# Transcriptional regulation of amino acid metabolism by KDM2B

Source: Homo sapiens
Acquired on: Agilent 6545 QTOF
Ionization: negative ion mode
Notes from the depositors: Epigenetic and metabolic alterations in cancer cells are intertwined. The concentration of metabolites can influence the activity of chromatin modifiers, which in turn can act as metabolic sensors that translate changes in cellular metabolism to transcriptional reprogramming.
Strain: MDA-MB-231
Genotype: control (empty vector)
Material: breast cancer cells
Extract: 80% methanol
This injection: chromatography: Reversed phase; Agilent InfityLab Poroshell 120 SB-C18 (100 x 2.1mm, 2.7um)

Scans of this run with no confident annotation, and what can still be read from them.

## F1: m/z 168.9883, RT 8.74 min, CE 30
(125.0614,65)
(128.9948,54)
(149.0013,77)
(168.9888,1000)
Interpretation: Reads as inorganic or metal-containing ion. A better scan would help confirm this.

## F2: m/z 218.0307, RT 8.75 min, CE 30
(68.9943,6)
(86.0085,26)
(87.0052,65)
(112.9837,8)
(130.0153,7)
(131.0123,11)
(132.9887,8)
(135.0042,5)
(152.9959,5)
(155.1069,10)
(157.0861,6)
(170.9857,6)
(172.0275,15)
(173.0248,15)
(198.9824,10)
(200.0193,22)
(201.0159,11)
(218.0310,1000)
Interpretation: Mass differences fit H2O to 200.0193. Formula: undetermined. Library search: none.

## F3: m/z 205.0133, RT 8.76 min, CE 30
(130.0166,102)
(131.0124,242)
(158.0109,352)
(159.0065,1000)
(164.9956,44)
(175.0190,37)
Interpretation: Mass differences fit CH2O2 to 159.0065, C2H2O3 to 131.0124. Ranked ion formulas (unconfirmed): C5H6ClN4O3- (67% of fragment height). If C5H6ClN4O3-: main product ions: 159.0065 C4H4ClN4O-, 130.0166 C4H5ClN3-. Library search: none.

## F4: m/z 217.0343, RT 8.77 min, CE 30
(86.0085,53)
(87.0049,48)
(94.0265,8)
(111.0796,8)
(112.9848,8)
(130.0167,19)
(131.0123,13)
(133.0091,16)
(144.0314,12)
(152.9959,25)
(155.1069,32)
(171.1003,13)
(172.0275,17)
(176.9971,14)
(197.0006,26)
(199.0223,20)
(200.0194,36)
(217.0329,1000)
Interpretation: Mass differences fit H2O to 199.0223. Formula: undetermined. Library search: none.

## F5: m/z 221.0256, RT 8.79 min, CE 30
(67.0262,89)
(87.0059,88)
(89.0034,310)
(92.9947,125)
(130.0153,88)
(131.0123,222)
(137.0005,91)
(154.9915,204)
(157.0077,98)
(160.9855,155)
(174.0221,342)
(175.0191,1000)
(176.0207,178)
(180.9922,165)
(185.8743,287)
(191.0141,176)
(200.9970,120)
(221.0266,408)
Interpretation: Mass differences fit CH2O to 191.0141, CH2O2 to 175.0191. Formula: undetermined. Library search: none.

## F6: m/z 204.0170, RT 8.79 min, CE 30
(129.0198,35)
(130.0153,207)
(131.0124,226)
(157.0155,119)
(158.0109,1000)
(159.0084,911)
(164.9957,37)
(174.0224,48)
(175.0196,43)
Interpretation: Mass differences fit CH2O2 to 158.0109, C2H2O3 to 130.0153. Formula: undetermined. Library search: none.

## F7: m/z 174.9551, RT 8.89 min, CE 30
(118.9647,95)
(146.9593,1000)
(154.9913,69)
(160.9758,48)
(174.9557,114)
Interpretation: Probably not a sample metabolite as such: calcium adduct ion, CaC3H3O6-. A better scan would help confirm this.

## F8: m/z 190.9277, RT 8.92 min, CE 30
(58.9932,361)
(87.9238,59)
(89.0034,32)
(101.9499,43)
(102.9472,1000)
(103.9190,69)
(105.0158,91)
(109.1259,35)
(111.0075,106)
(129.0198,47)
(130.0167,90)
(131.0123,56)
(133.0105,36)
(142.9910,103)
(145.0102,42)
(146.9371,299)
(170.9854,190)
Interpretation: Reads as inorganic or metal-containing ion.

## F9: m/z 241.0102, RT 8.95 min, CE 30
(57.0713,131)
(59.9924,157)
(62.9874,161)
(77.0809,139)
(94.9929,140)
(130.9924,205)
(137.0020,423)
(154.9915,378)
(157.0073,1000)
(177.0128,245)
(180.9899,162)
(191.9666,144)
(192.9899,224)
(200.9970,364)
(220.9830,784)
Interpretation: Ion formula probably C6H4F7O2-.

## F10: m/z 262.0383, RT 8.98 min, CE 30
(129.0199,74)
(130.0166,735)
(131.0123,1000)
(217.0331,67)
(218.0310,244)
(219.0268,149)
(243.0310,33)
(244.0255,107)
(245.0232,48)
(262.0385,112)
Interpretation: Reads as metal adduct ion.

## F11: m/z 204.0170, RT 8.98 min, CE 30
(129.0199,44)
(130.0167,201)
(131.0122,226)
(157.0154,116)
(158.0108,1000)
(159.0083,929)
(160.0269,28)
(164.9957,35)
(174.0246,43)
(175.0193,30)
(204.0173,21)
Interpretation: Mass differences fit CH2O2 to 158.0108, C2H2O3 to 130.0167. Formula: undetermined. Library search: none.

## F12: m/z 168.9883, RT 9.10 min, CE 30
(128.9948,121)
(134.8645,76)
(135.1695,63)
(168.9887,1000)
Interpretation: Reads as inorganic or metal-containing ion. A better scan would help confirm this.

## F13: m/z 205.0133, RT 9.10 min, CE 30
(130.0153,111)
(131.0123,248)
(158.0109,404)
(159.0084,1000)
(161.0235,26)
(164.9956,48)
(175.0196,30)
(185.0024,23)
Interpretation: Ion formula probably C10H5O5-. Another ion of the same compound would help confirm this.

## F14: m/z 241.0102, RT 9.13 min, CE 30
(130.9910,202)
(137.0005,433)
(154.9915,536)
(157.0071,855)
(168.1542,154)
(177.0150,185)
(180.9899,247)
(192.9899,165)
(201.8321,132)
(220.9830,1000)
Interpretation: Ion formula probably C6H4F7O2-.

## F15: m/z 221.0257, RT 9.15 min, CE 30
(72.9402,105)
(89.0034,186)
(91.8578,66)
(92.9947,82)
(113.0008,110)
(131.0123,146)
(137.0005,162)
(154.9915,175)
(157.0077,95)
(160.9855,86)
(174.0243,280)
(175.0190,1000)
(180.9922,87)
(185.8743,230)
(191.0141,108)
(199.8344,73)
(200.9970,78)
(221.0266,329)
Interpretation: Mass differences fit CH2O to 191.0141, CH2O2 to 175.0190. Formula: undetermined. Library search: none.

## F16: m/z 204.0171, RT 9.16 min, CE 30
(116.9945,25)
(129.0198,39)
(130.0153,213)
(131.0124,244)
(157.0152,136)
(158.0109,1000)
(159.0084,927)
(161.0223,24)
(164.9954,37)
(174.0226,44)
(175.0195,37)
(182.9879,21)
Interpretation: Mass differences fit CH2O2 to 158.0109, C2H2O3 to 130.0153. Formula: undetermined. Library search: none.

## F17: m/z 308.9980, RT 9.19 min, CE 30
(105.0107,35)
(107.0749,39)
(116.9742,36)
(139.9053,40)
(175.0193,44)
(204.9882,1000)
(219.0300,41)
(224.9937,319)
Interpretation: Ion C7H5F7NaO4-, likely [M-H+HCOONa]- of C6H5F7O2; structure open. Another ion of the same compound would help confirm this.
Assigned peaks: 224.9937: C6H3F5NaO2- (CH2F2O2 lost)

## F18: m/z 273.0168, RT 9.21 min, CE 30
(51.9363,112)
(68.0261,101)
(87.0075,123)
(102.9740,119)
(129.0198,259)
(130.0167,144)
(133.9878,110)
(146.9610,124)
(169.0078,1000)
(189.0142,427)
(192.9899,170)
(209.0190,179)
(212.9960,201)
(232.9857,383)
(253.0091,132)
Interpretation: Mass differences fit HF to 253.0091. Formula: undetermined. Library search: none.

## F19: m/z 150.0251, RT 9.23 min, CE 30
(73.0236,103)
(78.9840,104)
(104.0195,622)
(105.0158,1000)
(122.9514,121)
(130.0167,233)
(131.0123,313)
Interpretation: Mass differences fit HF to 130.0167, CH2O2 to 104.0195. Formula: undetermined. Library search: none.

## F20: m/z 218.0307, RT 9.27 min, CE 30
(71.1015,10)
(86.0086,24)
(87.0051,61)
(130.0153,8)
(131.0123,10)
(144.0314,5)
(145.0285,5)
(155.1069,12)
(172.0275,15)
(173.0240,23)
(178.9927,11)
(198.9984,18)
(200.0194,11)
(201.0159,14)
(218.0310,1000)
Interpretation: Mass differences fit H2O to 200.0194. Formula: undetermined. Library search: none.

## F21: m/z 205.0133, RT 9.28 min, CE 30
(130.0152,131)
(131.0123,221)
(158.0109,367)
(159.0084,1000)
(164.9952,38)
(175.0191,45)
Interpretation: Ion formula probably C10H5O5-. Another ion of the same compound would help confirm this.

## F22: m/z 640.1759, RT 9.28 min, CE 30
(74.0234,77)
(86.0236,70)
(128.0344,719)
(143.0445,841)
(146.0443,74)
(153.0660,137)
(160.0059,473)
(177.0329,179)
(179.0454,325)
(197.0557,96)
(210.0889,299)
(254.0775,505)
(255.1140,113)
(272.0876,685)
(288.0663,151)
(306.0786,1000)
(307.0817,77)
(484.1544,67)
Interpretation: Ranked ion formulas (unconfirmed): C23H35N3O16P- (97% of fragment height). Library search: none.

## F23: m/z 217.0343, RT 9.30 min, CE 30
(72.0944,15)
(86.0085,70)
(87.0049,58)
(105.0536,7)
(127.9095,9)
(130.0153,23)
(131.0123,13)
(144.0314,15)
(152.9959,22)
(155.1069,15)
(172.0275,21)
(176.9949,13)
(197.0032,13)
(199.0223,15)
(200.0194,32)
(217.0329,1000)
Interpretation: Mass differences fit H2O to 199.0223. Formula: undetermined. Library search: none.

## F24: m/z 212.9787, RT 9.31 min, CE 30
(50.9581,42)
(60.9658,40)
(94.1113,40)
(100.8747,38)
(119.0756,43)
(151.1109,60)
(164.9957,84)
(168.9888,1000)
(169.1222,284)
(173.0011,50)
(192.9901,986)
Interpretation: Ion formula C4F7O2-; adduct and structure open. A better scan would help confirm this.

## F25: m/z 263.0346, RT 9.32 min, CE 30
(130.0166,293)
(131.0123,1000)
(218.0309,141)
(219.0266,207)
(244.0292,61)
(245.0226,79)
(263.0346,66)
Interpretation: Possibly a dimer of the ion at 131.0123. Ranked ion formulas (unconfirmed): C8H11N2O6S- (63% of fragment height). The first would be C8H12N2O6S as [M-H]-. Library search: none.
